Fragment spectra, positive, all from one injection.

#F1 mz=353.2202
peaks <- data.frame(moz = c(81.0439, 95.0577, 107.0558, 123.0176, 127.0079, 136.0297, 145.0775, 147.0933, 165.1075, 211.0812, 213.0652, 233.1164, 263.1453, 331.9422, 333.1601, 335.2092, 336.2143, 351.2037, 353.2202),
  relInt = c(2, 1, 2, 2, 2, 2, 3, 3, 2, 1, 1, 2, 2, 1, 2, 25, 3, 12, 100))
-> Ion formula probably C20H30N2NaO2+. A better scan would help confirm this. It comes off at 4.1 min.
Assigned peaks: m/z 353.2202 precursor | m/z 335.2092 C20H28N2NaO+ | m/z 95.0577 C3H8N2Na+ | m/z 81.0439 C4H5N2+

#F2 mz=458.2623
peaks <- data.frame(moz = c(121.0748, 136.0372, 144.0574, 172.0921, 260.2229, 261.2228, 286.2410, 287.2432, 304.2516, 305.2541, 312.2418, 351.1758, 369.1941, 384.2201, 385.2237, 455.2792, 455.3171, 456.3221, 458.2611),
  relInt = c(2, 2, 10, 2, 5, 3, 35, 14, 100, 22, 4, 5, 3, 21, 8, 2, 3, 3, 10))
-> Unassigned. It comes off at 4.1 min.

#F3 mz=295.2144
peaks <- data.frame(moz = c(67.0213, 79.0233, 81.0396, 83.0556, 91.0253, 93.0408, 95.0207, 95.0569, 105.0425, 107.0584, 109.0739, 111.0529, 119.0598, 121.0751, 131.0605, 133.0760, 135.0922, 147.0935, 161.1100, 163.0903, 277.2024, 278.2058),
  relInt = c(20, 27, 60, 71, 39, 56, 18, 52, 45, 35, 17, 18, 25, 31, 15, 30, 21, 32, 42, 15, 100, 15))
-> Neutral losses: H2O to 277.2024. By mass alone: 135.0922 C8H11N2+, 133.0760 C8H9N2+, 131.0605 C8H7N2+, 119.0598 C7H7N2+. It comes off at 4.1 min.

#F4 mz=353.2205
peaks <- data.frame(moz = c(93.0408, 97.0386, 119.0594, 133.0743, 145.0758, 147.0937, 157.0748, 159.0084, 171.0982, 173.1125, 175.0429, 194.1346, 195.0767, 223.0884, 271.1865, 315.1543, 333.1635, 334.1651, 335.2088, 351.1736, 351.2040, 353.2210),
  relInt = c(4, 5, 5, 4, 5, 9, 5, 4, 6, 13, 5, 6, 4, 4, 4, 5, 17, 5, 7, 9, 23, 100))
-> Ion formula probably C20H30N2NaO2+. A better scan would help confirm this. It comes off at 4.1 min.

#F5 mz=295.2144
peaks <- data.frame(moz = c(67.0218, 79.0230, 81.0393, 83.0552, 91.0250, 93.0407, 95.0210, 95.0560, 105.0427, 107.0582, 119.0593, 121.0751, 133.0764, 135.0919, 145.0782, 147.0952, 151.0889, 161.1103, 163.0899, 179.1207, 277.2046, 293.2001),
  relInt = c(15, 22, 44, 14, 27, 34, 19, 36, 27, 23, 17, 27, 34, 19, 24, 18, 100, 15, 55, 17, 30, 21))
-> By mass alone: 135.0919 C8H11N2+, 133.0764 C8H9N2+. It comes off at 4.2 min.

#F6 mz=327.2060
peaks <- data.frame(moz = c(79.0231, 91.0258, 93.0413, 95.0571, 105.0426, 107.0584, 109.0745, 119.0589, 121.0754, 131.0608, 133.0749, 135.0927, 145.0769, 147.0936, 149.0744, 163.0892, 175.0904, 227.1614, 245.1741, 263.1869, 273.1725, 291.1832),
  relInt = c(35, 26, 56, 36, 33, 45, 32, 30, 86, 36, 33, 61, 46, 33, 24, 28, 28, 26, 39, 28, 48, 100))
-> Neutral losses: 2 H2O to 291.1832, 3 H2O to 273.1725. By mass alone: 131.0608 C8H7N2+, 121.0754 C7H9N2+. It comes off at 4.3 min.

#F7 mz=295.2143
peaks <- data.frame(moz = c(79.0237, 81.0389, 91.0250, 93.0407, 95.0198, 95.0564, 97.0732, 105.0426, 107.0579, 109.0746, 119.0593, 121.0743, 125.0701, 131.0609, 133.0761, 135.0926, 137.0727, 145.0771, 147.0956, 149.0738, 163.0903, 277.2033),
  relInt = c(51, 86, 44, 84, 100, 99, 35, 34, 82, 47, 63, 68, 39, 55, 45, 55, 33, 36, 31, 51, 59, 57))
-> Neutral losses: H2O to 277.2033. By mass alone: 133.0761 C8H9N2+. It comes off at 4.5 min.

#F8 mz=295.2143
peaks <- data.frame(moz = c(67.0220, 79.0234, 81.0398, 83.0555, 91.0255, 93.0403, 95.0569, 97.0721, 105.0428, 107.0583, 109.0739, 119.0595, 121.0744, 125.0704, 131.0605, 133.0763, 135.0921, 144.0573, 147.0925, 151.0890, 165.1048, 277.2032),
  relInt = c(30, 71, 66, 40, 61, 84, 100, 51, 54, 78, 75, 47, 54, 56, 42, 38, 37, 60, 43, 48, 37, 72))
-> Neutral losses: H2O to 277.2032. By mass alone: 135.0921 C8H11N2+, 133.0763 C8H9N2+, 131.0605 C8H7N2+, 119.0595 C7H7N2+. It comes off at 4.6 min.

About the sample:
Organism or sample type: Tricholoma mutabile
MS platform: impact HD
Study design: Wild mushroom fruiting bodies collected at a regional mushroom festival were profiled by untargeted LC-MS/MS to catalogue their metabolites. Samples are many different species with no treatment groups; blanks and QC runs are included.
Sample metadata: material: mushroom fruiting body tissue; extract: methanol; setting: wild collected, mushroom festival, rural
Dataset: Mount Pisgah Mushrooms 2019 Samples
Accession: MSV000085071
